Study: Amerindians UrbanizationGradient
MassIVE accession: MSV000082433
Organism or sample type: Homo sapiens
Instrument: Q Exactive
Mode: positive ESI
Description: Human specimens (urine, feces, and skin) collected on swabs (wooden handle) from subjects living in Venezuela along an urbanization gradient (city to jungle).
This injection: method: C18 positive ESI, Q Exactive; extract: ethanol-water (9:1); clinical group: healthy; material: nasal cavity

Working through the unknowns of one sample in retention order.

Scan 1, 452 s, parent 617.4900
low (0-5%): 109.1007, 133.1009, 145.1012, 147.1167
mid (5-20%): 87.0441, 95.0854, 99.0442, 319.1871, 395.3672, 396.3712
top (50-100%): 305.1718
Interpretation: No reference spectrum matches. No formula scored well. Small ions: 99.0442 C5H7O2+, 95.0854 C7H11+, 87.0441 C4H7O2+.

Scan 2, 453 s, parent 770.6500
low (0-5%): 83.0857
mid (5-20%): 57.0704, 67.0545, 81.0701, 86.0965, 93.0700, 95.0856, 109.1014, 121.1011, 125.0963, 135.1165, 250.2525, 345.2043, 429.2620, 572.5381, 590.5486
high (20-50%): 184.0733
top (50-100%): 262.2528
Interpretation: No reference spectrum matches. No formula scored well. Small ions: 135.1165 C10H15+, 109.1014 C8H13+, 95.0856 C7H11+, 93.0700 C7H9+, 86.0965 C5H12N+, 81.0701 C6H9+, 67.0545 C5H7+, 57.0704 C4H9+.

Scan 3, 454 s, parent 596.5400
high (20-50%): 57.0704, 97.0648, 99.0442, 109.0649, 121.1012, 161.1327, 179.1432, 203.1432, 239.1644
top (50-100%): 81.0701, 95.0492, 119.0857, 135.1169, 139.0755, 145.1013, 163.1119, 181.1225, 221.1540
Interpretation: Tentative composition C40H70NO2+. Estimated probability 0.59.
Peak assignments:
  57.0704: C4H9+
  81.0701: C6H9+
  95.0492: C6H7O+
  97.0648: C6H9O+
  99.0442: C5H7O2+
  109.0649: C7H9O+
  119.0857: C9H11+
  135.1169: C10H15+
  139.0755: C8H11O2+
  145.1013: C11H13+
  161.1327: C12H17+
  163.1119: C11H15O+
  179.1432: C12H19O+
  181.1225: C11H17O2+
  203.1432: C14H19O+
  221.1540: C14H21O2+

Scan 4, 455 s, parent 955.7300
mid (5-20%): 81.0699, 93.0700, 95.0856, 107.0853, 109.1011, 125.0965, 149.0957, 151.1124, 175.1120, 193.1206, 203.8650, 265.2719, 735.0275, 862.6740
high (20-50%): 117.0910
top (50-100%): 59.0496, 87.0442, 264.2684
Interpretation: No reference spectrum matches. No formula scored well. Small ions: 151.1124 C10H15O+, 117.0910 C6H13O2+, 109.1011 C8H13+, 107.0853 C8H11+, 95.0856 C7H11+, 93.0700 C7H9+, 87.0442 C4H7O2+, 81.0699 C6H9+, 59.0496 C3H7O+.

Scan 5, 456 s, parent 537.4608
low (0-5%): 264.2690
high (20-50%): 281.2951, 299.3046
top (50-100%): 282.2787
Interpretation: Tentative composition C32H61N2O4+. Estimated probability 0.58.
Peak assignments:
  264.2690: C18H34N+
  281.2951: C18H37N2+
  282.2787: C18H36NO+
  299.3046: C18H39N2O+

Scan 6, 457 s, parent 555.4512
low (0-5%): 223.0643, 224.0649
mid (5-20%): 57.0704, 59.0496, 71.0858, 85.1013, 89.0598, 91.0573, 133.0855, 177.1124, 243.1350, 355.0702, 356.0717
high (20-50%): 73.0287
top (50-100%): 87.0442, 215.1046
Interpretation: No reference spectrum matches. No formula scored well. Small ions: 89.0598 C4H9O2+, 87.0442 C4H7O2+, 85.1013 C6H13+, 73.0287 C3H5O2+, 71.0858 C5H11+, 59.0496 C3H7O+, 57.0704 C4H9+.

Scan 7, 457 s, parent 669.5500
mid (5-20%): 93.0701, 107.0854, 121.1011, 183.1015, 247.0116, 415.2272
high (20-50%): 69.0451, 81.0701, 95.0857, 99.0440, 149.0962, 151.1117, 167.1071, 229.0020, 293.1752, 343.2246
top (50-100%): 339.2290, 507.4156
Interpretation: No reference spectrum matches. No formula scored well. Small ions: 151.1117 C10H15O+, 149.0962 C10H13O+, 107.0854 C8H11+, 99.0440 C5H7O2+, 95.0857 C7H11+, 93.0701 C7H9+, 81.0701 C6H9+, 69.0451 C3H5N2+.

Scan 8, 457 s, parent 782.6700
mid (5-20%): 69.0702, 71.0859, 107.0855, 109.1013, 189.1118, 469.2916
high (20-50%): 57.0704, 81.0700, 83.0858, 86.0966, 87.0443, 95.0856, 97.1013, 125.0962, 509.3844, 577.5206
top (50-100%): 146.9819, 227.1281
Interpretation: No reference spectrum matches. No formula scored well. Small ions: 109.1013 C8H13+, 107.0855 C8H11+, 97.1013 C7H13+, 95.0856 C7H11+, 87.0443 C4H7O2+, 86.0966 C5H12N+, 83.0858 C6H11+, 81.0700 C6H9+, 71.0859 C5H11+, 69.0702 C5H9+, 57.0704 C4H9+.
